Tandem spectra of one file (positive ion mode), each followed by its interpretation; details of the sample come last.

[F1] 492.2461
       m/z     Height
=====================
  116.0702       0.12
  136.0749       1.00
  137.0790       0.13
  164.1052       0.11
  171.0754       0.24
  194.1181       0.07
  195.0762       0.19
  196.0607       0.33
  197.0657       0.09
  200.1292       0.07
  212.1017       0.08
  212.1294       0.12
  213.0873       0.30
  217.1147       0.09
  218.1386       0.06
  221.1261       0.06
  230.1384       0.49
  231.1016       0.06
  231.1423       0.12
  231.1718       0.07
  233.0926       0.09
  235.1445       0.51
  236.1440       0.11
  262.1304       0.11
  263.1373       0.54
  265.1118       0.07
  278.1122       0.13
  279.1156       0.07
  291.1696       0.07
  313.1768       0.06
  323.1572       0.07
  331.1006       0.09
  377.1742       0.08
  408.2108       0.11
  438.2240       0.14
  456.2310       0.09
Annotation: Fragments with one fitting formula: 171.0754 C7H11N2O3+, 116.0702 C5H10NO2+. RT 74 s.

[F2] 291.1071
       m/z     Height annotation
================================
   68.9980       0.07
   84.0439       0.03
   84.0804       0.03
   86.0955       0.05
  101.0698       0.04
  105.0004       0.03
  111.0073       0.45  C5H3O3+
  113.0219       0.05  C5H5O3+
  120.0804       0.08
  123.0406       0.04
  125.0591       0.07  C7H9O2+
  127.0374       0.24  C6H7O3+
  129.0179       0.27  C5H5O4+
  136.0722       0.15
  137.0649       0.03
  139.0017       1.00
  140.0050       0.05
  145.0732       0.03
  147.0437       0.06  C9H7O2+
  151.0359       0.03
  157.0125       0.19  C6H5O5+
  165.0524       0.05
  166.0859       0.03
  169.0483       0.19  C8H9O4+
  170.0533       0.03
  171.0670       0.03
  172.0829       0.05
  182.0787       0.03
  187.0593       0.05 C8H11O5+
  197.0433       0.08 C9H9O5+ (loss of C3H10O3)
  200.0829       0.05
  215.0533       0.18 C9H11O6+ (loss of C3H8O2)
  229.1055       0.03
  233.0642       0.03
  255.0846       0.08 C12H15O6+ (loss of 2 H2O)
  273.0971       0.03
Annotation: Ion formula probably C12H19O8+. This scan alone may not settle the call. RT 75 s.
Candidates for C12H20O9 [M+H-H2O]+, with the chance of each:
- 15% CC(C)OC1OC(COC(=O)CC(=O)O)C(O)C(O)C1O (in silico)
- 85% not listed

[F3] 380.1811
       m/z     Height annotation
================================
   72.0803       0.03
  103.0548       0.03
  120.0799       1.00  C8H10N+
  121.0838       0.12
  129.1013       0.04
  130.0685       0.02
  136.0726       0.06
  137.0741       0.02
  166.0867       0.02
  171.0746       0.02
  182.0806       0.03
  200.1277       0.03
  219.1488       0.20 C13H19N2O+
  233.1140       0.05
  378.1193       0.10
Annotation: [M+H]+ of C18H25N3O6; a weak lead is Asp-Val-Phe, CC(C)C(NC(=O)C(N)CC(=O)O)C(=O)NC(Cc1ccccc1)C(=O)O or something close to it. RT 77 s.

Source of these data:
Source given for the study: food metagenome
MS platform: maXis
Extract: ethanol-water
Method: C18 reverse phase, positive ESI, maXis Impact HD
Material: food
Project: GFOP - Food - Plate1-26;28
Accession: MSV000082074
